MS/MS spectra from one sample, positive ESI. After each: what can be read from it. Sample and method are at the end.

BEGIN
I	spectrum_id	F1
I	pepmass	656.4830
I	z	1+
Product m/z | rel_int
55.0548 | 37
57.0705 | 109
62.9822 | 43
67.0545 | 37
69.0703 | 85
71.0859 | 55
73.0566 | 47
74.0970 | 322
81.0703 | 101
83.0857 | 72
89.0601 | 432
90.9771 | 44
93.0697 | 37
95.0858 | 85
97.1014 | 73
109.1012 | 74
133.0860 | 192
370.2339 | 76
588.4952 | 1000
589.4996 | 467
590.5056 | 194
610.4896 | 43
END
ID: By mass alone: 109.1012 C8H13+, 97.1014 C7H13+, 95.0858 C7H11+, 89.0601 C4H9O2+, 83.0857 C6H11+, 81.0703 C6H9+, 71.0859 C5H11+, 69.0703 C5H9+. Commonly read as 89.0601 (polyethylene glycol unit), though other structures fit. tR 748 s.

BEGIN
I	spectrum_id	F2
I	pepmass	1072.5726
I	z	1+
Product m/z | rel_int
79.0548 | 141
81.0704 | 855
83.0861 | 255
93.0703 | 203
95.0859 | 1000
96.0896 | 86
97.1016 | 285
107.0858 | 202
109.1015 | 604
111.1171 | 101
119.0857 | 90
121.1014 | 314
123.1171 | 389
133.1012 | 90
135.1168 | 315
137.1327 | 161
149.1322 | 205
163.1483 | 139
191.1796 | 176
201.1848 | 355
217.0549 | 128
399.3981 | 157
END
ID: By mass alone: 163.1483 C12H19+, 149.1322 C11H17+, 137.1327 C10H17+, 119.0857 C9H11+, 111.1171 C8H15+, 109.1015 C8H13+, 107.0858 C8H11+, 97.1016 C7H13+, 95.0859 C7H11+, 93.0703 C7H9+, 81.0704 C6H9+, 79.0548 C6H7+. tR 749 s.

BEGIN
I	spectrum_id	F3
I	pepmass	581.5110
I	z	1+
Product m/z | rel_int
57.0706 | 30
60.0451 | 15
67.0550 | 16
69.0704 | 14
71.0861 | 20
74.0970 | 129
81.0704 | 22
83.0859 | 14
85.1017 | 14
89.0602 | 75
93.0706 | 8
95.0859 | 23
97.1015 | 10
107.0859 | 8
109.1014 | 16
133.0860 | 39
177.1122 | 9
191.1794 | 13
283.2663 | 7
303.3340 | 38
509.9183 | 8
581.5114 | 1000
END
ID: By mass alone: 109.1014 C8H13+, 107.0859 C8H11+, 97.1015 C7H13+, 95.0859 C7H11+, 89.0602 C4H9O2+, 85.1017 C6H13+, 83.0859 C6H11+, 81.0704 C6H9+, 69.0704 C5H9+. Commonly read as 89.0602 (polyethylene glycol unit), though other structures fit. tR 751 s.

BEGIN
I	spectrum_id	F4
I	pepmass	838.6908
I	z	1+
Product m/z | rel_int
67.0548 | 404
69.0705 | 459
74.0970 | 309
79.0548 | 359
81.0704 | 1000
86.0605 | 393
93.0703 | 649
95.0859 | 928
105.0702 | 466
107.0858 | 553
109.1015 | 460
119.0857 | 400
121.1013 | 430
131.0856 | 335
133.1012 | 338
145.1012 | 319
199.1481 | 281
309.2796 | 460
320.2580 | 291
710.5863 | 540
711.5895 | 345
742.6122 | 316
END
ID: By mass alone: 119.0857 C9H11+, 109.1015 C8H13+, 107.0858 C8H11+, 105.0702 C8H9+, 95.0859 C7H11+, 93.0703 C7H9+, 86.0605 C4H8NO+, 81.0704 C6H9+, 79.0548 C6H7+, 74.0970 C4H12N+. tR 752 s.

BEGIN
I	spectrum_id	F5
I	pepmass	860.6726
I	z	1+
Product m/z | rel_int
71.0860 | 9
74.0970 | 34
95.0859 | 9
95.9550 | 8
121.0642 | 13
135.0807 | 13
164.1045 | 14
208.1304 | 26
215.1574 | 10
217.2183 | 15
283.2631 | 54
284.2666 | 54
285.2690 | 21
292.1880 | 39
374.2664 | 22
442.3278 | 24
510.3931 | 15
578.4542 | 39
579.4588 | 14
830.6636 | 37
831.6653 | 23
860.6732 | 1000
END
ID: Ion formula probably C48H92NO11+. The selected precursor is its M+2 isotope peak. (p = 0.87). tR 753 s.

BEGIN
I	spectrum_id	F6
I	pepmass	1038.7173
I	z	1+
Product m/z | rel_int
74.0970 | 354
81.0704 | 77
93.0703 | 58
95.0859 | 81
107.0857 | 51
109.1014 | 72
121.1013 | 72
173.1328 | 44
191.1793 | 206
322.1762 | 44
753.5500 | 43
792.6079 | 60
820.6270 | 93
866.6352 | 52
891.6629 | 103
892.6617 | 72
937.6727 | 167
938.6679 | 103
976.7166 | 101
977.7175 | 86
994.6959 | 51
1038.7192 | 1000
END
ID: Losses from the precursor: C6H10O4 to 892.6617. By mass alone: 109.1014 C8H13+, 107.0857 C8H11+, 95.0859 C7H11+, 93.0703 C7H9+, 81.0704 C6H9+, 74.0970 C4H12N+. tR 755 s.

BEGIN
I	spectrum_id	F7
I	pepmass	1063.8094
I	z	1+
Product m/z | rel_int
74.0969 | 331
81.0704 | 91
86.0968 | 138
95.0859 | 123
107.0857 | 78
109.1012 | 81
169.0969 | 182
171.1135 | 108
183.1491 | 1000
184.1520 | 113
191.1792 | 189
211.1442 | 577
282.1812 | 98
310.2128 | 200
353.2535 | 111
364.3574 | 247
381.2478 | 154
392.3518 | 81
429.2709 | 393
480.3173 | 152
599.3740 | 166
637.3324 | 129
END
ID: By mass alone: 169.0969 C8H13N2O2+, 109.1012 C8H13+, 107.0857 C8H11+, 95.0859 C7H11+, 86.0968 C5H12N+, 81.0704 C6H9+, 74.0969 C4H12N+. tR 756 s.

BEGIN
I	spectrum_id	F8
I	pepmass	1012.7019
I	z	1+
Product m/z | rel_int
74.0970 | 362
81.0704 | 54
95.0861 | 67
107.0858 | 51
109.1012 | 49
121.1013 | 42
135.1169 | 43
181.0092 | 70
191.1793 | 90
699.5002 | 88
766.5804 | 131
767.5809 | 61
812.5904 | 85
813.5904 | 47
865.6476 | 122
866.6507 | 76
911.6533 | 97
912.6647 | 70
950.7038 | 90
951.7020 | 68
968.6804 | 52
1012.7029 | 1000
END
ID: By mass alone: 109.1012 C8H13+, 107.0858 C8H11+, 81.0704 C6H9+, 74.0970 C4H12N+. tR 759 s.

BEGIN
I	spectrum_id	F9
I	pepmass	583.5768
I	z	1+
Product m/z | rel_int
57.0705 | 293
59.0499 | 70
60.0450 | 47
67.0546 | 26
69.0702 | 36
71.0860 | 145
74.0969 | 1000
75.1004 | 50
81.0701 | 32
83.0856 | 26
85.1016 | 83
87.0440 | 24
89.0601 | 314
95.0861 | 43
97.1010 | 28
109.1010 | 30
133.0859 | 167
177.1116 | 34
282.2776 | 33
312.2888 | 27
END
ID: By mass alone: 89.0601 C4H9O2+, 85.1016 C6H13+, 74.0969 C4H12N+, 71.0860 C5H11+. Commonly read as 89.0601 (polyethylene glycol unit), though other structures fit. tR 760 s.

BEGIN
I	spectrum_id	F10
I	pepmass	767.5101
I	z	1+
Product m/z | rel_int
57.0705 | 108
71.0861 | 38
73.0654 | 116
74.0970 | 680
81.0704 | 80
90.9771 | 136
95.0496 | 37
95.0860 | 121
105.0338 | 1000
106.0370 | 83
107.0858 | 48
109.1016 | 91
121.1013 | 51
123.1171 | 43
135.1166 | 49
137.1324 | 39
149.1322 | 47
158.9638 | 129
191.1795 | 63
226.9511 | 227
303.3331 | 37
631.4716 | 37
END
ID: By mass alone: 109.1016 C8H13+, 95.0860 C7H11+, 81.0704 C6H9+, 74.0970 C4H12N+. tR 761 s.

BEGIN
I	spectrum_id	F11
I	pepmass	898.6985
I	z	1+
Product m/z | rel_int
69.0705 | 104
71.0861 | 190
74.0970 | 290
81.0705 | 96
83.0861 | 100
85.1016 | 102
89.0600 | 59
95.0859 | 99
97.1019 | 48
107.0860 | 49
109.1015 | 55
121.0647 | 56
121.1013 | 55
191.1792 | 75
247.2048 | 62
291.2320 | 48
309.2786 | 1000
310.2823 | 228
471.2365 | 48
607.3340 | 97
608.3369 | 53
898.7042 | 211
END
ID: By mass alone: 121.0647 C8H9O+, 109.1015 C8H13+, 95.0859 C7H11+, 89.0600 C4H9O2+, 85.1016 C6H13+, 83.0861 C6H11+. tR 767 s.

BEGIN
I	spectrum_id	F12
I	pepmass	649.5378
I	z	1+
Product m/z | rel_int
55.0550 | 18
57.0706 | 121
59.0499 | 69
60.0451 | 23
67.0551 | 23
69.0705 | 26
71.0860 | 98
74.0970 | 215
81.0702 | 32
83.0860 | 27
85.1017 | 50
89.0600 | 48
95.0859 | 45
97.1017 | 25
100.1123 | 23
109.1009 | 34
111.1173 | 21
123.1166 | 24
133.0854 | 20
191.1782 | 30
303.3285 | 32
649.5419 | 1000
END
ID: By mass alone: 111.1173 C8H15+, 109.1009 C8H13+, 100.1123 C6H14N+, 97.1017 C7H13+, 95.0859 C7H11+, 89.0600 C4H9O2+, 85.1017 C6H13+, 83.0860 C6H11+, 81.0702 C6H9+, 74.0970 C4H12N+, 71.0860 C5H11+. Commonly read as 89.0600 (polyethylene glycol unit), though other structures fit. tR 767 s.

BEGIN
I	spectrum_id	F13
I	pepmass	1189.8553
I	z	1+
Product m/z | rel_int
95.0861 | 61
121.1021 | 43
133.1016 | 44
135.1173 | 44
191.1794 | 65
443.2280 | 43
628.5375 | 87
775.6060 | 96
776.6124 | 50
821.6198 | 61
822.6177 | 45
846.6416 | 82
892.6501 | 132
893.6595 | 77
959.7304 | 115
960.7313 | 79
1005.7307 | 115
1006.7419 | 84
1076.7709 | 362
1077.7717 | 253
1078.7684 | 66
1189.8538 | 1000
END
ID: By mass alone: 95.0861 C7H11+. tR 767 s.

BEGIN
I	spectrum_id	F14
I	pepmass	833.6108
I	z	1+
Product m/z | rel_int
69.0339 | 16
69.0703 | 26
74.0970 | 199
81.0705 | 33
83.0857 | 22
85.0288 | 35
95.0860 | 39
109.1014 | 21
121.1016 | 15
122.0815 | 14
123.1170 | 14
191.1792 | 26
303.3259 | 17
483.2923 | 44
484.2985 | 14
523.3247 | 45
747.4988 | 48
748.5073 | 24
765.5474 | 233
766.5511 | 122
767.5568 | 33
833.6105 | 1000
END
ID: By mass alone: 122.0815 C4H12NO3+, 109.1014 C8H13+, 95.0860 C7H11+, 85.0288 C4H5O2+, 83.0857 C6H11+, 74.0970 C4H12N+, 69.0703 C5H9+, 69.0339 C4H5O+. tR 770 s.

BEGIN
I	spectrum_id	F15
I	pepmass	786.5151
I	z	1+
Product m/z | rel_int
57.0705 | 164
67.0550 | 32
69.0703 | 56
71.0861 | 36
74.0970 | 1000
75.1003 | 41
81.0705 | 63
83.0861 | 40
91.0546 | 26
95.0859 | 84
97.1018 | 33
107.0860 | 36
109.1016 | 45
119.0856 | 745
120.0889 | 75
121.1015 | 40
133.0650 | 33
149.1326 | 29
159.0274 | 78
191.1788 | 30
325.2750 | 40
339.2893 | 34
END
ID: By mass alone: 119.0856 C9H11+, 95.0859 C7H11+, 74.0970 C4H12N+, 69.0703 C5H9+. tR 771 s.

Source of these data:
Source given for the study: environmental samples
MS platform: Q Exactive HF
Preparation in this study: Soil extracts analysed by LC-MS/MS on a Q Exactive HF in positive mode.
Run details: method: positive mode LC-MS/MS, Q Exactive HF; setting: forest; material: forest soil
Study: Tuebingen Forest Soil Meta-Metabolome
Tags: Soil, Meta-Metabolome
